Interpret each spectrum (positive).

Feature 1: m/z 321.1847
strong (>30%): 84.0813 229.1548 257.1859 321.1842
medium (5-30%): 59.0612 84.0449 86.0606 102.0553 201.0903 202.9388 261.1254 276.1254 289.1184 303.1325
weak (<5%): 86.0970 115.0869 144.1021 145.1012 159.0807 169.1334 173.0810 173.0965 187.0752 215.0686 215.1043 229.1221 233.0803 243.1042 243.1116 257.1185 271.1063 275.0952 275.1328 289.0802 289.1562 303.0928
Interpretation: By mass alone: 102.0553 C4H8NO2+, 86.0606 C4H8NO+, 84.0813 C5H10N+, 84.0449 C4H6NO+. Formula: undetermined. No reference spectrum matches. Eluted at 3.9 min.

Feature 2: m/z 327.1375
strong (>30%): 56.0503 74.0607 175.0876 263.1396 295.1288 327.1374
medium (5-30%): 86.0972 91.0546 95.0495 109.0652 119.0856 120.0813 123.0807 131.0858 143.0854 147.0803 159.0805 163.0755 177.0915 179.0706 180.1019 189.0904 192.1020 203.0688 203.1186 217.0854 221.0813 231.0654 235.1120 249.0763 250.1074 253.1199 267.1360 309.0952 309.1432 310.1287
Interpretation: By mass alone: 159.0805 C11H11O+, 131.0858 C10H11+, 123.0807 C8H11O+, 120.0813 C8H10N+, 119.0856 C9H11+, 109.0652 C7H9O+, 95.0495 C6H7O+, 91.0546 C7H7+. Formula: undetermined. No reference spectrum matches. Eluted at 4.0 min.

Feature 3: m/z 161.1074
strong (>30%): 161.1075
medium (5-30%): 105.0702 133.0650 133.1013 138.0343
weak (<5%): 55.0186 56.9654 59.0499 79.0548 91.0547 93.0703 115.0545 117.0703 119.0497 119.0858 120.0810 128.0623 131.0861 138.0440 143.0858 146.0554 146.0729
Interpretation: Ion formula C10H13N2+; adduct and structure open. Eluted at 4.0 min.

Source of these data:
Source given for the study: environmental samples
This injection: material: algae extract 45% in marine DOM; extract: PPL solid-phase extraction; method: laboratory 7
Study: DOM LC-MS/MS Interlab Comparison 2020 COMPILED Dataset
